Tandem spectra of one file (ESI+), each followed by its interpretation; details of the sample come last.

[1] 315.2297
77.0378:14[C6H5+] 91.0542:3 95.0495:3 105.0333:66[C7H5O+] 106.0361:3 149.0593:100[C9H9O2+] 150.0638:8 299.2039:3 315.2307:17[precursor]
ID: Best ion formula, uncertain: C21H31O2+. The call may need more than this one scan. Confidence 0.75. tR 594 s.
Ranked candidates for C21H30O2 [M+H]+: 5-(8,11,14-pentadecatrienyl)resorcinol, C=CCC=CCC=CCCCCCCCc1cc(O)cc(O)c1 (30%); something else (70%)

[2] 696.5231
45.0328:2 89.0599:12[C4H9O2+] 97.0999:2 133.0863:9[C6H13O3+] 309.2789:100[C20H37O2+] 310.2820:15 311.2838:3 679.5017:4[C36H71O11+] 696.5275:38[precursor]
ID: [M+NH4]+ of C36H70O11; a weak lead is CCCCCCCCC=CCCCCCCCC(=O)OCCOCCOCCOCCOCCOCCOCCOCCOCCO or something close to it. Confidence 0.64. tR 636 s.
Ranked candidates for C36H70O11 [M+NH4]+: CCCCCCCCC=CCCCCCCCC(=O)OCCOCCOCCOCCOCCOCCOCCOCCOCCO (64%); something else (36%)

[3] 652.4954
69.0700:3 83.0850:2 89.0596:11 109.1007:2 133.0857:4 163.0708:2 309.2785:100[C20H37O2+] 310.2820:20 311.2859:3 337.1038:42 338.1075:5 635.4694:8[C34H67O10+] 636.4772:2 652.5009:37[precursor]
ID: [M+NH4]+ of C34H66O10; a weak lead is CCCCCCCCC=CCCCCCCCC(=O)OCCOCCOCCOCCOCCOCCOCCOCCO or something close to it. Confidence 0.58. tR 637 s.
Ranked candidates for C34H66O10 [M+NH4]+: CCCCCCCCC=CCCCCCCCC(=O)OCCOCCOCCOCCOCCOCCOCCOCCO (58%); something else (42%)

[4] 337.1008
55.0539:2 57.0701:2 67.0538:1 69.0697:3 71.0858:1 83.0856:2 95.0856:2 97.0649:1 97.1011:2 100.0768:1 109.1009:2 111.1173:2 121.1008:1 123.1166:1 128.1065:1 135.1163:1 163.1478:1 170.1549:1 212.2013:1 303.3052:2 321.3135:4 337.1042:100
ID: Fragments with one fitting formula: 135.1163 C10H15+, 123.1166 C9H15+, 121.1008 C9H13+, 111.1173 C8H15+, 109.1009 C8H13+, 97.1011 C7H13+, 95.0856 C7H11+, 83.0856 C6H11+, 71.0858 C5H11+, 69.0697 C5H9+, 67.0538 C5H7+, 57.0701 C4H9+, 55.0539 C4H7+. tR 675 s.

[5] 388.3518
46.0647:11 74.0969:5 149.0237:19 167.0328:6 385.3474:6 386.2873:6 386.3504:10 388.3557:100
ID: Composition C24H47NNaO+; not identified further. Another ion of the same compound would help confirm this. tR 689 s.

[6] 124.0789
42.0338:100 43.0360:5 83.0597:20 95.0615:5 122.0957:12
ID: Unassigned. tR 729 s.

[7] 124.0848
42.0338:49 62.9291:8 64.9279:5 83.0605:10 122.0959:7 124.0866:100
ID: Fragments with one fitting formula: 42.0338 C2H4N+. tR 860 s.

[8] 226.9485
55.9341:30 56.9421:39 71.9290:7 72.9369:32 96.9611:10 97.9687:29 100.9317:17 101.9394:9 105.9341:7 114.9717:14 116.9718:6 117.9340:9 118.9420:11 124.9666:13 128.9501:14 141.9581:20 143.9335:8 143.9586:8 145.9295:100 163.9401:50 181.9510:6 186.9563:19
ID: Reads as inorganic or metal-containing ion. Confidence 0.80. tR 950 s.

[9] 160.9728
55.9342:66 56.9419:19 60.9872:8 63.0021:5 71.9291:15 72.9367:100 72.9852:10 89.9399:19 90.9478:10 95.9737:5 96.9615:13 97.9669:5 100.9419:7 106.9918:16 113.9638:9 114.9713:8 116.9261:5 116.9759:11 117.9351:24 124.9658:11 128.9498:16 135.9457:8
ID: Reads as inorganic or metal-containing ion. Confidence 0.80. tR 987 s.

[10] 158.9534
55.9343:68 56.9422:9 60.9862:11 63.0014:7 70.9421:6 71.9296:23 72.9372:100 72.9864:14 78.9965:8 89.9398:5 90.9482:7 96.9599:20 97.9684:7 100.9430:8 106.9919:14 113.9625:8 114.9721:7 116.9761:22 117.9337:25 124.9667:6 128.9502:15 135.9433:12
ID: Reads as inorganic or metal-containing ion. Confidence 0.80. tR 1039 s.

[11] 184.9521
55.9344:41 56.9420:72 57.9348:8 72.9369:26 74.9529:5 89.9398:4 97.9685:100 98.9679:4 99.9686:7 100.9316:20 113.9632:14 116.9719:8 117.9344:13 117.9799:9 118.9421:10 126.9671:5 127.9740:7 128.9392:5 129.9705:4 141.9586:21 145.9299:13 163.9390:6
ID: Reads as inorganic or metal-containing ion. Confidence 0.80. tR 1042 s.

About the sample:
Organism or sample type: Mus musculus
Instrument: impact II
Method: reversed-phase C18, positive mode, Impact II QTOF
Data set: Analysis of dietary 13C6 isotope tracing through untargeted metabolomics - Reversephasepositive part
Keywords: Kidney
MassIVE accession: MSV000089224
